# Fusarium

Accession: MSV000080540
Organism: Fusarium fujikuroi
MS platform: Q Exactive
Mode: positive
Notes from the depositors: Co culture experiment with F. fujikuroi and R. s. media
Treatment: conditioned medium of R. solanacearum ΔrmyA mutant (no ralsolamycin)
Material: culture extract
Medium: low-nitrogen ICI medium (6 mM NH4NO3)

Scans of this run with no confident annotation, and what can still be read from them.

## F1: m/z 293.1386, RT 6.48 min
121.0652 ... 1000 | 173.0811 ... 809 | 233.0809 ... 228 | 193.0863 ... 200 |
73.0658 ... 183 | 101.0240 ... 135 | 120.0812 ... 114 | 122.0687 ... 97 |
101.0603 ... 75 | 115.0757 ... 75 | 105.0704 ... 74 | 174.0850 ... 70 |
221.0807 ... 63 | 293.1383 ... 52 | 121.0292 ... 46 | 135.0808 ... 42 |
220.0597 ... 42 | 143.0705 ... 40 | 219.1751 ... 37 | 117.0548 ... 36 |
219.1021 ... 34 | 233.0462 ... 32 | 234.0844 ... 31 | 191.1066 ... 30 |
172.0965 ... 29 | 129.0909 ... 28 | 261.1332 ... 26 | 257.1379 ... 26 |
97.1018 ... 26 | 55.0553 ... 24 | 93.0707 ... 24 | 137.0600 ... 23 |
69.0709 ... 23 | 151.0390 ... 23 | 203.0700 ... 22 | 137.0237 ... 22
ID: Candidate ion formulas, none certain: C16H21O5+ (score 0.63, explains 75%). If right, neutral C16H20O5, [M+H]+. Assuming C16H21O5+: fragments: 233.0809 C13H13O4+, 221.0807 C12H13O4+, 193.0863 C11H13O3+, 173.0811 C8H13O4+, 143.0705 C7H11O3+, 135.0808 C9H11O+, 121.0652 C8H9O+, 121.0292 C7H5O2+, 115.0757 C6H11O2+, 105.0704 C8H9+, 101.0603 C5H9O2+, 101.0240 C4H5O3+, 73.0658 C4H9O+. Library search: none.

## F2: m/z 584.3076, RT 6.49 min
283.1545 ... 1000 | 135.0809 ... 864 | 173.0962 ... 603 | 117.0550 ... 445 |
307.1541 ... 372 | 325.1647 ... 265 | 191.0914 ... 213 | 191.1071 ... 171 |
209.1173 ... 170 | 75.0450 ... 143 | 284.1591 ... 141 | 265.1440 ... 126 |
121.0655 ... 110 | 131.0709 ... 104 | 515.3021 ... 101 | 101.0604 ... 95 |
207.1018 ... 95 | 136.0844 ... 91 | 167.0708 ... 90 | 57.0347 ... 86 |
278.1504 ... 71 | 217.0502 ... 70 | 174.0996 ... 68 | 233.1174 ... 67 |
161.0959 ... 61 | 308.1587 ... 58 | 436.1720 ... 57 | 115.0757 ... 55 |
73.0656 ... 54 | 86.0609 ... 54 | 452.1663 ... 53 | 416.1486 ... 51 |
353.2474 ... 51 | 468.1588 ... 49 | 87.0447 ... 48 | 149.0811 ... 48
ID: Small ions: 135.0809 C9H11O+, 131.0709 C6H11O3+, 121.0655 C8H9O+, 117.0550 C5H9O3+, 115.0757 C6H11O2+, 101.0604 C5H9O2+, 86.0609 C4H8NO+, 75.0450 C3H7O2+, 73.0656 C4H9O+. No formula scored well. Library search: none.

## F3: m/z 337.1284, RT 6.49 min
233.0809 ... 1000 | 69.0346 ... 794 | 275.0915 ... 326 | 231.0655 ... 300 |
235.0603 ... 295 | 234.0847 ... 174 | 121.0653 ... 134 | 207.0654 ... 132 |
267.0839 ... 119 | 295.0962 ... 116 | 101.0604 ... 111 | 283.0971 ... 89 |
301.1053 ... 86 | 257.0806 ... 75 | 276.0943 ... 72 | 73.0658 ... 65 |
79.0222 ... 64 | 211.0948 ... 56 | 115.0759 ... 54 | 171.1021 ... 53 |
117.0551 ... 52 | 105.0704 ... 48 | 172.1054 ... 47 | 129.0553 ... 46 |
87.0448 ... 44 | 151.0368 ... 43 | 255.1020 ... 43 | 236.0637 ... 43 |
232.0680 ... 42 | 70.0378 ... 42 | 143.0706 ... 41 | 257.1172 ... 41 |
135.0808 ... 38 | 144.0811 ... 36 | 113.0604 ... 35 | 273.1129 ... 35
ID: Small ions: 171.1021 C9H15O3+, 121.0653 C8H9O+, 117.0551 C5H9O3+, 115.0759 C6H11O2+, 101.0604 C5H9O2+. No formula scored well. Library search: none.

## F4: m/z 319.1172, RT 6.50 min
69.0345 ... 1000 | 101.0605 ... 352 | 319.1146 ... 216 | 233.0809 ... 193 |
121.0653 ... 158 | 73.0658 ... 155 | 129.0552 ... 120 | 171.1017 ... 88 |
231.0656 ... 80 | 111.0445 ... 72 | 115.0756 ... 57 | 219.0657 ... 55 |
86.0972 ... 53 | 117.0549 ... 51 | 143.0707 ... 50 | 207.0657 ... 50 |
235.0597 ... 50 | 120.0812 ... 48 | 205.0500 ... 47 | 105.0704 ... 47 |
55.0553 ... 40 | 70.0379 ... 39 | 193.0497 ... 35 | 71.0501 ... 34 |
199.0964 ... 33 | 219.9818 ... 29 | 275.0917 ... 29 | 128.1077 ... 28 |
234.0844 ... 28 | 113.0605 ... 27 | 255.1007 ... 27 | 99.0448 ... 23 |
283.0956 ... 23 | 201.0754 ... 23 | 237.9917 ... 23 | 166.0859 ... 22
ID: Best ion formula, uncertain: C17H19O6+. This spectrum alone may not be enough to confirm it. Estimated probability 0.78.
Peak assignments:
55.0553: C4H7+
69.0345: C4H5O+
73.0658: C4H9O+
101.0605: C5H9O2+
105.0704: C8H9+
111.0445: C6H7O2+
115.0756: C6H11O2+
117.0549: C5H9O3+
121.0653: C8H9O+
129.0552: C6H9O3+
143.0707: C7H11O3+
171.1017: C9H15O3+
205.0500: C11H9O4+
207.0657: C11H11O4+
219.0657: C12H11O4+
231.0656: C13H11O4+ loss of C4H8O2
233.0809: C13H13O4+ loss of C4H6O2
Possible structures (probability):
CC(=CCc1c(O)c2c(c(C)c1C=O)COC2=O)CCC(=O)O as [M+H]+: 0.13
COc1c(C)c2c(c(O)c1CC#CCCCC(=O)O)C(=O)OC2 as [M+H]+: 0.07
Mycochromenic acid, COc1c(C)c2c(c3c1C=CC(C)(CCC(=O)O)O3)C(=O)OC2 as [M+H]+: 0.05
COc1c(C)c2c(c(O)c1CC=C(C)CCC(=O)O)C(=O)OC2O as [M+H-H2O]+ (in silico): 0.03
other: 0.72

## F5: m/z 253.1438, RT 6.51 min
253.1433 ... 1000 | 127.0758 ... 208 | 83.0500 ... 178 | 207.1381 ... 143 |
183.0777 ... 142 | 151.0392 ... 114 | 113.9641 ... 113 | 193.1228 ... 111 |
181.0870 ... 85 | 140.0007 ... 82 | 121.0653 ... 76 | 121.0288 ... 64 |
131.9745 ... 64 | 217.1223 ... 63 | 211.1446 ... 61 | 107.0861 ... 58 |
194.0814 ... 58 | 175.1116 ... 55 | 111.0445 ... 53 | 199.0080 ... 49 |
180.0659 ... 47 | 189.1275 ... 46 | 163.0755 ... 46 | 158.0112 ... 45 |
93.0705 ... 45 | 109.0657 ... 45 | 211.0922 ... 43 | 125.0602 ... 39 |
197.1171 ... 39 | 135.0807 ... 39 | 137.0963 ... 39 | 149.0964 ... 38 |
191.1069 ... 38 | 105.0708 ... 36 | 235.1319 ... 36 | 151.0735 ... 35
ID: Possibly a dimer of the ion at 127.0758. Losses from the precursor: C2H4O2 to 193.1228, CH2O2 + H2O to 189.1275, C6H10O4 to 107.0861. Small ions: 149.0964 C10H13O+, 135.0807 C9H11O+, 127.0758 C7H11O2+, 125.0602 C7H9O2+, 121.0653 C8H9O+, 111.0445 C6H7O2+, 109.0657 C7H9O+, 107.0861 C8H11+, 105.0708 C8H9+, 93.0705 C7H9+, 83.0500 C5H7O+. No formula scored well. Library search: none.

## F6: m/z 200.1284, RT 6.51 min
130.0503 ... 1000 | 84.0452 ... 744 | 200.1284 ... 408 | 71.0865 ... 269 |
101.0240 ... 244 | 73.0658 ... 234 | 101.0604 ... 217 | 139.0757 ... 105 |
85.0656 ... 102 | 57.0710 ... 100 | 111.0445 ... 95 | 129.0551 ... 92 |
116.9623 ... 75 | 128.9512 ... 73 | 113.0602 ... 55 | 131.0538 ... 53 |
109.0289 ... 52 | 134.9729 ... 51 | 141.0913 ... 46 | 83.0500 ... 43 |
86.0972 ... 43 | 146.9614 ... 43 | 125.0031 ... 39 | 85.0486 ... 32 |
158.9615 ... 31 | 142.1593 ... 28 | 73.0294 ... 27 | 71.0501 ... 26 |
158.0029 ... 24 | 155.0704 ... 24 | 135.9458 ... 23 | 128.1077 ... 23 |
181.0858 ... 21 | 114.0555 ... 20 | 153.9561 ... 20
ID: Losses from the precursor: C5H7NO3 to 71.0865. Small ions: 130.0503 C5H8NO3+, 129.0551 C6H9O3+, 113.0602 C6H9O2+, 111.0445 C6H7O2+, 101.0604 C5H9O2+, 101.0240 C4H5O3+, 85.0656 C5H9O+, 84.0452 C4H6NO+. Commonly read as 84.0452 (glutamate or glutamine fragment), though other structures fit. No formula scored well. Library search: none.

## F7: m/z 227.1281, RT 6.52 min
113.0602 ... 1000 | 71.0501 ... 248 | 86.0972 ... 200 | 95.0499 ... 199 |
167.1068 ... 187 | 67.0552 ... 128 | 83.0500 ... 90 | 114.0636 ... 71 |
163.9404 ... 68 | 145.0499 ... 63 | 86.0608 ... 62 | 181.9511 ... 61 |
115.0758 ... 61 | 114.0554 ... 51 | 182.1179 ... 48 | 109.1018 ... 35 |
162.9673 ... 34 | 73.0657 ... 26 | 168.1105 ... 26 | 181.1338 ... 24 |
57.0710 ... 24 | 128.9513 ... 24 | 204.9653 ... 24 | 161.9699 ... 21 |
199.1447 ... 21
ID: Losses from the precursor: C2H4O2 to 167.1068. Small ions: 115.0758 C6H11O2+, 113.0602 C6H9O2+, 95.0499 C6H7O+, 86.0972 C5H12N+, 83.0500 C5H7O+. Commonly read as 86.0972 (leucine or isoleucine immonium), though other structures fit. No formula scored well. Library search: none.

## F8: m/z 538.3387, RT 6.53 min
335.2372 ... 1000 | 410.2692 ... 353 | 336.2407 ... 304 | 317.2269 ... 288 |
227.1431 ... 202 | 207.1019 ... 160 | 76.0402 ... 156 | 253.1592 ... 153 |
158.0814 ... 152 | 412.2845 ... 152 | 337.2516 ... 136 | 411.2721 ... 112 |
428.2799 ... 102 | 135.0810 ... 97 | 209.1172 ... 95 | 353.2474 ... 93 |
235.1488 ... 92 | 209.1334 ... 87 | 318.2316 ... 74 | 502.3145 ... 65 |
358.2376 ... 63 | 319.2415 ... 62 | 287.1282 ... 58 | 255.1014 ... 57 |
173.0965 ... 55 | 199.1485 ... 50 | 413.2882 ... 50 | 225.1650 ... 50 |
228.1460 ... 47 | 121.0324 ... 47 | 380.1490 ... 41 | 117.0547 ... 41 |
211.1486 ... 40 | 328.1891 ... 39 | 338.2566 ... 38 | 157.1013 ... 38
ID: Likely formula C29H47NO8 ([M+H]+, ion C29H48NO8+).
